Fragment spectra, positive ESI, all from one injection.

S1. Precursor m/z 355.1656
84.0446:15 "C4H6NO+"
105.0696:44 "C8H9+"
115.0532:16
120.0796:23
134.0962:20 "C9H12N+"
162.0916:100 "C10H12NO+ (loss of C10H11NO3)"
208.0965:17 "C11H14NO3+ (loss of C9H9NO)"
309.1558:16
353.1217:16
355.1643:16 "C20H23N2O4+ (precursor)"
Result: Likely formula C20H22N2O4 ([M+H]+, ion C20H23N2O4+). (p = 0.86). Observed at 180 s.
Structure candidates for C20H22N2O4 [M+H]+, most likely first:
  20% CC(=O)NC(Cc1ccccc1)C(=O)NC(Cc1ccccc1)C(=O)O
  80% not listed

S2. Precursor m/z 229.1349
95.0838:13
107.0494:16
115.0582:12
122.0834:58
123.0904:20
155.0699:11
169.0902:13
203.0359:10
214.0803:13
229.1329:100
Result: Best ion formula, uncertain: C14H17N2O+. This scan alone may not settle the call. Observed at 181 s.

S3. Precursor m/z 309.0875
110.0698:8
180.0819:8 "C13H10N+ (loss of C4H3NO4)"
205.0757:25 "C14H9N2+ (loss of C3H4O4)"
206.0831:33 "C14H10N2+•"
207.0902:11
263.0818:68 "C16H11N2O2+ (loss of CH2O2)"
264.0849:7
281.0930:30 "C16H13N2O3+ (loss of CO)"
291.0757:20 "C17H11N2O3+ (loss of H2O)"
309.0892:100 "C17H13N2O4+ (precursor)"
Result: [M+H]+ of C17H12N2O4; best candidate, uncertain: Flazin, O=C(O)c1cc2c([nH]c3ccccc32)c(-c2ccc(CO)o2)n1. (p = 0.51). Observed at 182 s.
Structure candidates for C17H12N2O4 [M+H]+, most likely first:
  51% Flazin, O=C(O)c1cc2c([nH]c3ccccc32)c(-c2ccc(CO)o2)n1
  3% O=C1c2ncccc2-c2[nH]c(=O)c3cc(CO)c(CO)cc3c21
  46% not listed

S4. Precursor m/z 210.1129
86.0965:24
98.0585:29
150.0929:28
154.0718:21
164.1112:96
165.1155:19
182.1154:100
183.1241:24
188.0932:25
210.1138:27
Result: Composition C11H16NO3+; not identified further. Observed at 182 s.

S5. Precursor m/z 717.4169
86.0960:100 "C5H12N+"
120.0804:65 "C8H10N+"
159.0916:52 "C10H11N2+"
196.0579:54
213.0895:40 "C10H9N6+"
326.1736:45
473.2417:93 "C24H33N4O6+"
474.2392:46 "C25H34N2O7+•"
586.3202:78
717.4221:71 "C36H57N6O9+ (precursor)"
Result: Likely formula C36H56N6O9 ([M+H]+, ion C36H57N6O9+). (p = 0.73). Observed at 182 s.

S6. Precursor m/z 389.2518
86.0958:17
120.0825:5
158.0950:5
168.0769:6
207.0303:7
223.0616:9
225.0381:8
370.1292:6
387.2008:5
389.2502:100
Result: Fragments with one fitting formula: 86.0958 C5H12N+. Commonly read as 86.0958 (leucine or isoleucine immonium), though other structures fit. Observed at 183 s.

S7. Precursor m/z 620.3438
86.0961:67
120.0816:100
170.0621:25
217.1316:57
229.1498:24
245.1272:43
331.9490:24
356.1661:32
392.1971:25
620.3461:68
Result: Fragments with one fitting formula: 120.0816 C8H10N+, 86.0961 C5H12N+. Commonly read as 120.0816 (phenylalanine immonium), 86.0961 (leucine or isoleucine immonium), though other structures fit. Observed at 183 s.

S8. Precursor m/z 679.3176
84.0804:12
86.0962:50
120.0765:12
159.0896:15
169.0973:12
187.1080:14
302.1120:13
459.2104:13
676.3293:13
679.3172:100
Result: Fragments with one fitting formula: 86.0962 C5H12N+, 84.0804 C5H10N+. Commonly read as 86.0962 (leucine or isoleucine immonium), 84.0804 (lysine or pipecolate immonium), though other structures fit. Observed at 183 s.

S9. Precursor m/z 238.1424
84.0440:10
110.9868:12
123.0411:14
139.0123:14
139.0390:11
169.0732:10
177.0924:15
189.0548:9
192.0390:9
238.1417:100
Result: Composition C11H21NNaO3+; not identified further. This ion alone may not settle the call. Observed at 183 s.

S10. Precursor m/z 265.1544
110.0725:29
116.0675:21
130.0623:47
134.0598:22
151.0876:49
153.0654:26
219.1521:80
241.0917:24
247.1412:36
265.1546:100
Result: Composition C14H21N2O3+; not identified further. This scan alone may not settle the call. Observed at 184 s.

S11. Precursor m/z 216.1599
85.0644:36 "C5H9O+ (loss of C6H13NO2)"
86.0965:63 "C5H12N+ (loss of C6H10O3)"
97.0657:13 "C6H9O+ (loss of C5H13NO2)"
97.1020:7 "C7H13+ (loss of C4H9NO3)"
100.1096:9
123.0810:25 "C8H11O+ (loss of C3H11NO2)"
132.1020:100 "C6H14NO2+ (loss of C5H8O)"
143.9994:8
170.1533:15 "C10H20NO+ (loss of CH2O2)"
181.1234:32 "C11H17O2+ (loss of H2O + NH3)"
Result: Likely formula C11H21NO3 ([M+H]+, ion C11H22NO3+). (p = 0.81). Observed at 184 s.

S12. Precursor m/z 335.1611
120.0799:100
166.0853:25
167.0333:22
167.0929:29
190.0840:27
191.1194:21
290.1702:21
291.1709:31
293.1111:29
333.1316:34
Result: Best ion formula, uncertain: C17H23N2O5+. This scan alone may not settle the call. Observed at 184 s.

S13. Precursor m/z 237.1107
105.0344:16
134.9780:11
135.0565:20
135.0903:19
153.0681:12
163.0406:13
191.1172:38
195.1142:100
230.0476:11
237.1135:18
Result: Best ion formula, uncertain: C11H18NaO4+. This scan alone may not settle the call. Some main peaks are unassigned, so the spectrum may be mixed. Observed at 185 s.

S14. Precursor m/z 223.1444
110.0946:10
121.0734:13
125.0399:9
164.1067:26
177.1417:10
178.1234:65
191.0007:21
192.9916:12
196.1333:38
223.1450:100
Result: Best ion formula, uncertain: C12H19N2O2+. Observed at 187 s.

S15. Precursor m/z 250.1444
85.0663:17
107.0497:6 "C7H7O+ (loss of C7H13NO2)"
120.0820:78 "C8H10N+ (loss of C6H10O3)"
121.0875:10
166.0871:100 "C9H12NO2+ (loss of C5H8O)"
167.0892:7
Result: Composition C14H20NO3+; not identified further. This scan alone may not settle the call. (p = 0.98). Observed at 188 s.

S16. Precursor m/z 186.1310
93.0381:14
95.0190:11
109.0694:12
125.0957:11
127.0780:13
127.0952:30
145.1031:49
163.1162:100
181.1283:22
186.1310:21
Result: Unassigned. Observed at 188 s.

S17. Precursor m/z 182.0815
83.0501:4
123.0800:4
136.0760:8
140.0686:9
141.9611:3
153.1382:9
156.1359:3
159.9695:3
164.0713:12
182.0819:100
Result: Likely formula C9H11NO3 ([M+H]+, ion C9H12NO3+). Observed at 189 s.

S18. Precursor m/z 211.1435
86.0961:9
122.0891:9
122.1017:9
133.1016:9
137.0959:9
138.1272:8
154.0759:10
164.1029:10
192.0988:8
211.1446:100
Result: Composition C11H19N2O2+; not identified further. This scan alone may not settle the call. Observed at 189 s.

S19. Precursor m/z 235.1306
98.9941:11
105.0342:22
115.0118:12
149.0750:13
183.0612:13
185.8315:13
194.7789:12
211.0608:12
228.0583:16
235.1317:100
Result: Composition C12H20NaO3+; not identified further. This ion alone may not settle the call. Observed at 189 s.

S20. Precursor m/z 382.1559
123.0460:14
130.0654:13 "C9H8N+"
134.0446:13 "C4H8NO4+"
182.0480:100 "C5H12NO4S+"
183.0564:13
194.0501:35 "C7H8N5S+ (loss of C9H16O4)"
224.0927:14 "C11H14NO4+ (loss of C5H10N4S)"
250.1135:70 "C11H16N5S+ (loss of C5H8O4)"
251.1175:18
382.1572:81 "C16H24N5O4S+ (precursor)"
Result: Likely formula C16H23N5O4S ([M+H]+, ion C16H24N5O4S+). Likely class: Purine nucleosides. (p = 0.75). Observed at 191 s.
Structure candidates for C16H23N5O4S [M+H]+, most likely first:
  48% CSc1nc(NCC=C(C)C)c2ncn(C3OC(CO)C(O)C3O)c2n1
  5% C=C(C)CCNc1nc(SC)nc2c1ncn2C1OC(CO)C(O)C1O
  47% not listed

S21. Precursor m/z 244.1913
81.0714:5
83.0873:6
95.0849:5 "C7H11+ (loss of C6H15NO3)"
121.1000:4
170.0945:9
198.0919:10
208.1729:12
216.1031:18
226.1805:100 "C13H24NO2+ (loss of H2O)"
227.1853:14
Result: Tentatively N-Undecanoylglycine, CCCCCCCCCCC(=O)NCC(=O)O or a related isomer (C13H25NO3, [M+H]+). (p = 0.58). Observed at 193 s.
Structure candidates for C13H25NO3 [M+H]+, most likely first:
  43% N-Undecanoylglycine, CCCCCCCCCCC(=O)NCC(=O)O
  57% not listed

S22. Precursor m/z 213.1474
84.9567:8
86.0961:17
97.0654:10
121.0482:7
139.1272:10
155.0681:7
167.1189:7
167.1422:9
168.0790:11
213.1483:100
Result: Precursor loses CH2O2 to 167.1422. Fragments with one fitting formula: 167.1189 C9H15N2O+, 97.0654 C6H9O+. Observed at 193 s.

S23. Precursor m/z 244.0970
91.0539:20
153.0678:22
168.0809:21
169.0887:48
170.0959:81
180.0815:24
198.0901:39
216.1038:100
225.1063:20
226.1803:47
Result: Likely formula C14H13NO3 ([M+H]+, ion C14H14NO3+). Observed at 194 s.

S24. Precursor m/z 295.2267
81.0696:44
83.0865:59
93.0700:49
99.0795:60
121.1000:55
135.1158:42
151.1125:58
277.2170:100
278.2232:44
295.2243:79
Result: Precursor loses H2O to 277.2170. Fragments with one fitting formula: 151.1125 C10H15O+, 93.0700 C7H9+, 83.0865 C6H11+, 81.0696 C6H9+. Observed at 195 s.

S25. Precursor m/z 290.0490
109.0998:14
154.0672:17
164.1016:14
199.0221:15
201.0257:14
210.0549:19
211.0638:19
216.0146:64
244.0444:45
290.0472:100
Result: Best ion formula, uncertain: C14H12NO4S+. This scan alone may not settle the call. Observed at 195 s.

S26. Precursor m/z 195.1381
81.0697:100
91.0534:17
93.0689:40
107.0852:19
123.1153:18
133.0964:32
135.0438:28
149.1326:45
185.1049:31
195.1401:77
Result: Precursor loses CH2O2 to 149.1326. Fragments with one fitting formula: 149.1326 C11H17+, 107.0852 C8H11+, 81.0697 C6H9+. Observed at 195 s.

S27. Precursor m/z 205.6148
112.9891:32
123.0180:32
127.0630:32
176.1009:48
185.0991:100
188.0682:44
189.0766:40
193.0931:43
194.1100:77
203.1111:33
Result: No annotation. Observed at 197 s.

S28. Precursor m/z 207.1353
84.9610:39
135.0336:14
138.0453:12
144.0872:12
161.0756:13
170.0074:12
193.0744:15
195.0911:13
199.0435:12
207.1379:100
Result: Unknown. Observed at 197 s.

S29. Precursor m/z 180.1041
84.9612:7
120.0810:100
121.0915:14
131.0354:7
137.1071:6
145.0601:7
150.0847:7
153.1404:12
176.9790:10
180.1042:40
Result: No annotation. Observed at 198 s.

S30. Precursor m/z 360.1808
103.0385:74 "C4H7O3+"
155.0728:42 "C11H9N+•"
156.0799:56
168.0813:52 "C12H10N+ (loss of C8H16O5)"
258.1417:37
270.1490:49 "C17H20NO2+ (loss of C3H6O3)"
282.1495:62 "C18H20NO2+ (loss of C2H6O3)"
296.1656:39 "C19H22NO2+ (loss of CH2O2 + H2O)"
300.1616:54 "C18H22NO3+ (loss of C2H4O2)"
360.1798:100 "C20H26NO5+ (precursor)"
Result: Best ion formula, uncertain: C20H26NO5+. (p = 0.60). Observed at 198 s.

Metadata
Sample origin: Eggerthella lenta
MS platform: maXis
Preparation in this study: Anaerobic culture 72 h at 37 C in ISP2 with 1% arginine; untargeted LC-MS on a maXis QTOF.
Method: maXis
Strain: 1160AFAAUCSF
Medium: ISP2 with 1% arginine
Setting: anaerobic, 37 C
Time: 72 h
Dataset: UCSF E lenta cultures of 30 isolates
